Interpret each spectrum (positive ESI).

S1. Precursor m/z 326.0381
strong (>30%): 233.0372 [C9H7N5OS+•] 246.0444 [C10H8N5OS+ (loss of CH4O2S)] 260.0233 [C10H6N5O2S+ (loss of CH6OS)] 261.0307 263.9998 265.0092 [C9H7N5OS2+•] 279.9965 [C9H6N5O2S2+ (loss of C2H6O)] 295.0172 308.0292 [C11H10N5O2S2+ (loss of H2O)]
medium (5-30%): 164.0296 188.0155 220.0255 232.0300 [C9H6N5OS+ (loss of C2H6O2S)] 234.0403 252.0016 [C8H6N5OS2+ (loss of C3H6O2)] 262.0381 266.0144 279.0232 280.9989 281.9882 310.0276 326.0346
Assignment: Likely Urothion, CSc1c(C(O)CO)sc2nc3nc(N)[nH]c(=O)c3nc12 (C11H11N5O3S2, [M+H]+). Retention time: 1.6 min.
Candidates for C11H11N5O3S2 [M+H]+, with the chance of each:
- Urothion, CSc1c(C(O)CO)sc2nc3nc(N)[nH]c(=O)c3nc12: 77%
- something else: 23%

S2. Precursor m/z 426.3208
strong (>30%): 159.1169 [C12H15+] 337.2538 [C24H33O+ (loss of H11NO4)] 353.2461 355.2627 [C24H35O2+ (loss of H9NO3)] 356.2661 371.2574
medium (5-30%): 105.0697 [C8H9+] 121.1018 [C9H13+] 135.1188 145.1020 [C11H13+] 147.1174 [C11H15+] 157.1018 [C12H13+] 161.1338 [C12H17+] 173.1341 185.1337 [C14H17+] 193.1222 [C12H17O2+] 199.1486 [C15H19+] 254.2038 335.2365 354.2485 372.2640 373.2717
Assignment: Tentatively Muricholic acid, CC(CCC(=O)O)C1CCC2C3C(O)C(O)C4CC(O)CCC4(C)C3CCC12C (C24H40O5, [M+NH4]+). Likely class: Steroids and steroid derivatives. Retention time: 2.5 min.
Candidates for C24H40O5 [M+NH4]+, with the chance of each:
- Muricholic acid, CC(CCC(=O)O)C1CCC2C3C(O)C(O)C4CC(O)CCC4(C)C3CCC12C: 69%
- CC(CCC(=O)O)C1CCC2C3C(O)CC4CC(O)CCC4(C)C3C(O)CC12C: 5%
- something else: 26%

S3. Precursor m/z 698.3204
strong (>30%): 450.1693 451.1730 698.3188 [C35H48N5O8S+ (precursor)]
medium (5-30%): 301.1544 303.1696 408.1592 [C19H26N3O5S+] 452.1682 573.2379 [C28H37N4O7S+ (loss of C7H11NO)] 574.2425 575.2467
weak (<5%): 180.1024 [C10H14NO2+] 283.1418 319.1609 325.1565 410.1709 453.1615 463.2745 576.2551 [C32H38N3O5S+ (loss of C3H10N2O3)]
Assignment: Ion C35H48N5O8S+, likely [M+H]+ of C35H47N5O8S; structure open. Retention time: 2.2 min.
Candidates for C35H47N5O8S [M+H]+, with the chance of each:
- C=CC1=C(C)C(Cc2[nH]c(Cc3[nH]c(CC4NC(=O)C(CC)=C4C)c(C)c3CCC(=O)O)c(CCC(=O)NCCS(=O)(=O)O)c2C)NC1=O (in silico): 15%
- something else: 85%

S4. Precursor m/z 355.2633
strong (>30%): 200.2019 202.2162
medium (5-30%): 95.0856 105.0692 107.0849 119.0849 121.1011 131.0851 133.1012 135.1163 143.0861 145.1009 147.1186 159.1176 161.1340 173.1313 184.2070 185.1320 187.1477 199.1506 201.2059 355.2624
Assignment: The ion is C24H35O2+. This scan alone may not settle the call. Retention time: 2.5 min.

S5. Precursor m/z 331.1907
strong (>30%): 105.0694 [C8H9+] 119.0864 [C9H11+] 143.0865 [C11H11+ (loss of C9H16O4)] 145.1009 [C11H13+ (loss of C9H14O4)] 155.0865 [C12H11+ (loss of C8H16O4)] 157.1020 [C12H13+ (loss of C8H14O4)] 167.0860 [C13H11+ (loss of C7H16O4)] 169.1019 [C13H13+ (loss of C7H14O4)] 181.1005 185.1346 195.1167 [C15H15+ (loss of C5H12O4)] 197.0961 [C14H13O+ (loss of C6H14O3)] 197.1331 [C15H17+ (loss of C5H10O4)] 207.1161 209.1333 [C16H17+ (loss of C4H10O4)] 211.1131 [C15H15O+ (loss of C5H12O3)] 219.1160 239.1803 [C18H23+ (loss of C2H4O4)] 249.1648 [C19H21+ (loss of CH6O4)] 267.1739 295.1719 331.1912 [C20H27O4+ (precursor)]
Assignment: Ion formula probably C20H27O4+. Retention time: 2.0 min.

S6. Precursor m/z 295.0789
strong (>30%): 120.0818 [C8H10N+ (loss of C2H9NO4S2)] 126.0229 [C2H8NO3S+ (loss of C8H11NOS)] 142.0675 212.0076 [C8H8N2OS2+•]
medium (5-30%): 86.0943 91.0530 108.0106 116.0660 128.0163 [C5H6NOS+ (loss of C5H13NO3S)] 129.1038 145.0994 147.1135 [C6H15N2O2+ (loss of C4H4O2S2)] 174.0958 [C8H16NOS+ (loss of C2H3NO3S)] 177.0699 [C6H13N2O2S+ (loss of C4H6O2S)] 184.0092 187.1170 188.1108 [C9H18NOS+ (loss of CHNO3S)] 208.0976 235.1142 244.1687 278.1437 295.0783 [C10H19N2O4S2+ (precursor)]
Assignment: Ion formula probably C10H19N2O4S2+. This scan alone may not settle the call. Retention time: 1.9 min.
Candidates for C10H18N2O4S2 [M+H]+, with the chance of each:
- CCC(C)C1=NC(C(=O)NCCS(=O)(=O)O)CS1: 26%
- something else: 74%

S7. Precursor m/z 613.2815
strong (>30%): 337.2533 462.2652 463.2693
medium (5-30%): 126.0239 207.1138 [C11H15N2O2+] 208.0635 209.1327 217.0830 227.1449 227.1789 245.0802 [C6H17N2O6S+] 267.1712 [C14H23N2O3+] 295.2408 316.1197 319.2389 [C19H31N2O2+] 338.2602 [C24H34O+•] 343.1596 464.2629 480.2763 481.2775 498.2843 [C26H42O9+•] 593.3285
Assignment: Tentatively 3-Sulfocholyltaurine, CC(CCC(=O)NCCS(=O)(=O)O)C1CCC2C3C(O)CC4CC(OS(=O)(=O)O)CCC4(C)C3CC(O)C12C or a related isomer (C26H45NO10S2, [M+NH4]+). Retention time: 2.2 min.
Candidates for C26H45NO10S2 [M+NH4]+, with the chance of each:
- 3-Sulfocholyltaurine, CC(CCC(=O)NCCS(=O)(=O)O)C1CCC2C3C(O)CC4CC(OS(=O)(=O)O)CCC4(C)C3CC(O)C12C: 27%
- CC(CCC(=O)NCCS(=O)(=O)O)C1CCC2C3C(OS(=O)(=O)O)CC4CC(O)CCC4(C)C3CC(O)C12C: 14%
- CC(CCC(=O)NCCS(=O)(=O)O)C1CCC2C3C(O)CC4CC(O)CCC4(C)C3CC(OS(=O)(=O)O)C12C (in silico): 3%
- something else: 56%

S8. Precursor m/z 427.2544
strong (>30%): 217.1195 [C9H17N2O4+] 314.1719 [C14H24N3O5+ (loss of C6H11NO)]
medium (5-30%): 84.0809 [C5H10N+] 86.0961 [C5H12N+] 98.0569 112.0790 119.0441 126.0571 129.1004 136.0795 147.1183 183.1476 195.1116 198.0896 [C10H14O4+•] 199.1011 209.1250 [C6H17N4O4+] 211.1437 218.1214 218.1534 [C12H18N4+•] 240.1343 [C11H18N3O3+ (loss of C9H17NO3)] 252.0947 296.1565
Assignment: Ion C20H35N4O6+, likely [M+H]+ of C20H34N4O6; structure open. Retention time: 1.6 min.
Candidates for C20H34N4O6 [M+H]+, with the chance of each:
- CCC(C)C(N)C(=O)N1CCCC1C(=O)N1CCCC1C(=O)NC(C(=O)O)C(C)O (in silico): 11%
- CC(C)CC(N)C(=O)N1CCCC1C(=O)N1CCCC1C(=O)NC(C(=O)O)C(C)O (in silico): 3%
- something else: 86%

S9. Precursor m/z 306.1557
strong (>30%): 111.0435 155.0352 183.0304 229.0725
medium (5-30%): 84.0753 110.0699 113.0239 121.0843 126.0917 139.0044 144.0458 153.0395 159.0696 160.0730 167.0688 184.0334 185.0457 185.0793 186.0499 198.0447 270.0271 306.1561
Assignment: Ion formula probably C13H24NO7+. This scan alone may not settle the call. Retention time: 0.7 min.

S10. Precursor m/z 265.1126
strong (>30%): 122.0714 [C6H8N3+ (loss of C6H9NOS)] 144.0484 [C6H10NOS+ (loss of C6H7N3)]
medium (5-30%): 81.0436 113.0316 123.0747 126.0379 [C6H8NS+ (loss of C6H9N3O)] 153.0062
weak (<5%): 110.0977 138.0298 140.9164 143.0200 145.0499 161.9723 171.0354 171.9586 172.0709 172.9455 173.0341 183.0381 190.9525 200.9390 222.9515
Assignment: The ion is C12H17N4OS+. This scan alone may not settle the call. Retention time: 0.4 min.

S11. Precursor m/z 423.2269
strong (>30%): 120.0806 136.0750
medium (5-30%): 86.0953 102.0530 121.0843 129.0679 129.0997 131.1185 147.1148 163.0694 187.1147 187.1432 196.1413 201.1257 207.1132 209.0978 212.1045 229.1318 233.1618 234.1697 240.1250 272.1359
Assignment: Ion formula probably C25H31N2O4+. Retention time: 1.8 min.

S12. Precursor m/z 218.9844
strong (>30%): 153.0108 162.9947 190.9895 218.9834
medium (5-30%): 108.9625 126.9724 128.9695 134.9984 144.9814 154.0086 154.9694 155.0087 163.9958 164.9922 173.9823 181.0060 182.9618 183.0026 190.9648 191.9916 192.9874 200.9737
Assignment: Ion formula probably C11H4ClO3+. Much of the strong signal is not assigned to this ion. Retention time: 0.3 min.

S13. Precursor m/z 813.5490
strong (>30%): 355.2639 [C24H35O2+] 371.2582 [C24H35O3+] 373.2740 [C24H37O3+]
medium (5-30%): 159.1177 [C12H15+] 337.2525 [C24H33O+] 353.2476 [C24H33O2+] 356.2657 372.2611 389.2683 [C24H37O4+] 391.2841 [C24H39O4+] 407.2788 [C24H39O5+]
weak (<5%): 145.1015 147.1180 161.1331 173.1331 213.1642 319.2417 335.2371 343.2635 354.2505 374.2766 390.2715
Assignment: Ion formula probably C48H77O10+. This scan alone may not settle the call. Retention time: 2.5 min.
Candidates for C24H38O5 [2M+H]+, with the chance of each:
- CC(CCC(=O)O)C1CCC2C3C(O)C(=O)C4CC(O)CCC4(C)C3CCC12C: 11%
- something else: 89%

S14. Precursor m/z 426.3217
strong (>30%): 355.2630 [C24H35O2+ (loss of H9NO3)] 373.2733 [C24H37O3+ (loss of 2 H2O + NH3)] 389.2678
medium (5-30%): 107.0853 [C8H11+] 119.0857 [C9H11+] 133.1014 [C10H13+] 145.1017 [C11H13+] 147.1181 [C11H15+] 159.1174 [C12H15+] 161.1336 [C12H17+] 199.1487 [C15H19+] 207.1389 [C13H19O2+] 211.1488 [C16H19+] 213.1636 [C16H21+] 229.1573 231.1757 [C16H23O+ (loss of C8H21NO4)] 247.1690 261.1859 353.2473 356.2672 371.2569 374.2759
Assignment: Tentatively cholic acid, CC(CCC(=O)O)C1CCC2C3C(O)CC4CC(O)CCC4(C)C3CC(O)C12C or a related isomer (C24H40O5, [M+NH4]+). Likely class: Steroids and steroid derivatives. Retention time: 2.6 min.
Candidates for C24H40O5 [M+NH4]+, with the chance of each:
- avicholic acid, CC(CCC(=O)O)C1C(O)CC2C3C(O)CC4CC(O)CCC4(C)C3CCC21C: 18%
- cholic acid, CC(CCC(=O)O)C1CCC2C3C(O)CC4CC(O)CCC4(C)C3CC(O)C12C: 12%
- 1beta,3alpha,7alpha-Trihydroxy-5beta-cholan-24-oic Acid, CC(CCC(=O)O)C1CCC2C3C(O)CC4CC(O)CC(O)C4(C)C3CCC12C: 6%
- CC(CCC(=O)O)C1CCC2C3C(O)CC4CC(O)CCC4(C)C3C(O)CC12C: 3%
- something else: 61%

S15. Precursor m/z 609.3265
strong (>30%): 180.1023 [C10H14NO2+]
medium (5-30%): 124.0754 [C7H10NO+] 164.0710 [C9H10NO2+] 181.1054 182.0811 [C9H12NO3+] 303.1694 484.2405
weak (<5%): 287.1371 304.1725 317.1481 462.2620 485.2426 486.2524
Assignment: Ion C33H45N4O7+, likely [M+H]+ of C33H44N4O7; structure open. Likely class: Tetrapyrroles and derivatives. Retention time: 2.3 min.
Candidates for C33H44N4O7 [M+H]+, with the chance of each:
- CCC1=C(C)C(Cc2[nH]c(Cc3[nH]c(CC4NC(=O)C(C)=C4CCO)c(C)c3CCC(=O)O)c(CCC(=O)O)c2C)NC1=O: 30%
- CC=C1C(=O)NC(Cc2[nH]c(Cc3[nH]c(=CC4NC(=O)C(C)C4CC)c(=CO)c3CCC(=O)O)c(CCC(=O)O)c2C)C1C: 4%
- CCC1C(=O)NC(Cc2[nH]c(Cc3[nH]c(C=C4NC(=O)C(C)C4CC)c(C)c3CCC(=O)O)c(CCC(=O)O)c2C)C1=CO: 4%
- something else: 62%

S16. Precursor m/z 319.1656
strong (>30%): 134.0609 [C8H8NO+ (loss of C9H15NO3)] 136.0757 [C8H10NO+ (loss of C9H13NO3)] 148.0760 [C9H10NO+ (loss of C8H13NO3)] 166.0872 [C9H12NO2+ (loss of C8H11NO2)] 194.0819 [C10H12NO3+ (loss of C7H11NO)]
medium (5-30%): 105.0700 [C8H9+] 106.0654 [C7H8N+] 108.0789 120.0870 124.0754 [C7H10NO+ (loss of C10H13NO3)] 126.0895 131.0904 132.0815 [C9H10N+ (loss of C8H13NO4)] 135.0662 143.0827 [C6H11N2O2+ (loss of C11H12O2)] 149.0810 150.0925 [C9H12NO+ (loss of C8H11NO3)] 169.1010 [C13H13+ (loss of C4H10N2O4)] 175.1458 176.0681 178.0863 [C10H12NO2+ (loss of C7H11NO2)] 187.0997 [C12H13NO+•]
Assignment: Ion formula probably C17H23N2O4+. Retention time: 2.2 min.

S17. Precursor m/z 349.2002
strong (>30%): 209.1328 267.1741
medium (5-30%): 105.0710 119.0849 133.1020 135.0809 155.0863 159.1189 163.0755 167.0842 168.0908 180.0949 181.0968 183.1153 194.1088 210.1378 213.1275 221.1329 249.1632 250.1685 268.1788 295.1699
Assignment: Ion formula probably C20H29O5+. This scan alone may not settle the call. Retention time: 2.0 min.

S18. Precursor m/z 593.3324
strong (>30%): 180.1030 [C10H14NO2+] 303.1702 [C17H23N2O3+]
medium (5-30%): 124.0756 [C7H10NO+] 181.1065 304.1745 343.1651 [C19H23N2O4+] 344.1707 [C14H24N4O6+•] 468.2493 [C26H34N3O5+ (loss of C7H11NO)]
weak (<5%): 164.0710 301.1553 337.2531 345.1750 462.2666 469.2515
Assignment: Tentatively Urobilinogen, CCC1=C(C)C(Cc2[nH]c(Cc3[nH]c(CC4NC(=O)C(C)=C4CC)c(C)c3CCC(=O)O)c(CCC(=O)O)c2C)NC1=O (C33H44N4O6, [M+H]+). Likely class: Tetrapyrroles and derivatives. Retention time: 2.7 min.
Candidates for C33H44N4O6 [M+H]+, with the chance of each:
- Urobilinogen, CCC1=C(C)C(Cc2[nH]c(Cc3[nH]c(CC4NC(=O)C(C)=C4CC)c(C)c3CCC(=O)O)c(CCC(=O)O)c2C)NC1=O: 69%
- CCC1=C(C)C(Cc2[nH]c(Cc3[nH]c(CC4NC(=O)C(CC)=C4C)c(C)c3CCC(=O)O)c(CCC(=O)O)c2C)NC1=O: 6%
- something else: 25%

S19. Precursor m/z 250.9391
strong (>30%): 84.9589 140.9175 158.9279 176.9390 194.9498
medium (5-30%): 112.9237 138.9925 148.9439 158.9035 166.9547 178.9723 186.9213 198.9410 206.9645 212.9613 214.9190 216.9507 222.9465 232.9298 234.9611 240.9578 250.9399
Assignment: Likely inorganic or metal-containing ion. Retention time: 0.3 min.

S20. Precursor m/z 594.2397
strong (>30%): 126.0221 [C2H8NO3S+] 208.0646 [C7H14NO4S+] 227.1427 [C16H19O+] 335.2363 337.2521 [C24H33O+] 460.2503 [C23H40O7S+•] 462.2661 478.2605
medium (5-30%): 199.1485 [C15H19+] 209.1327 [C16H17+] 225.1638 [C17H21+] 229.1588 [C16H21O+] 253.1598 [C18H21O+] 317.2258 319.2409 336.2402 338.2554 353.2469 461.2532 463.2682 479.2631 480.2718 [C26H40O8+•]
Assignment: Ion formula probably C26H44NO10S2+. Retention time: 2.0 min.
Candidates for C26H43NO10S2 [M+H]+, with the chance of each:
- CC(CCC(=O)NCCS(=O)(=O)O)C1CCC2C3C(O)C=C4CC(OS(=O)(=O)O)CCC4(C)C3CC(O)C12C: 30%
- something else: 70%

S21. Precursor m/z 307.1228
strong (>30%): 122.0717 [C6H8N3+ (loss of C8H11NO2S)] 144.0479 [C6H10NOS+ (loss of C8H9N3O)] 155.0337 164.0835 [C10H12O2+•] 183.0298
medium (5-30%): 109.0325 [C3H9O2S+ (loss of C11H10N4)] 111.0401 113.0249 114.0343 119.0658 129.1035 [C6H13N2O+ (loss of C8H6N2OS)] 136.0793 [C5H14NOS+ (loss of C9H5N3O)] 138.1023 [C7H12N3+ (loss of C7H7NO2S)] 139.0036 147.1133 [C6H15N2O2+ (loss of C8H4N2S)] 149.1159 150.0672 [C7H8N3O+ (loss of C7H11NOS)] 154.1006 165.0846 229.0711 249.0880 261.1290
Assignment: Ion C14H19N4O2S+, likely [M+H]+ of C14H18N4O2S; structure open. This scan alone may not settle the call. Retention time: 0.7 min.
Candidates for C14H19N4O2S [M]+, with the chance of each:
- CC(=O)OCCc1sc[n+](Cc2cnc(C)nc2N)c1C: 7%
- CC(=O)Nc1ccc(C[n+]2csc(CCO)c2C)c(N)n1: 6%
- something else: 87%

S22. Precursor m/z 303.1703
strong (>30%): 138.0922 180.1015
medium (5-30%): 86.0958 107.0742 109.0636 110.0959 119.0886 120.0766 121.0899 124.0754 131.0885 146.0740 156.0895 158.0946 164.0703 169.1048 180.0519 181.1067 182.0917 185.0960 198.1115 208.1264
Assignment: Ion formula probably C17H23N2O3+. This scan alone may not settle the call. Retention time: 2.0 min.

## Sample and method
Species: Mus musculus
Mass spectrometer: impact
This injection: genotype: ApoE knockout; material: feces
Project: ApoE-Knockout Mice Hypoxia Antibiotics
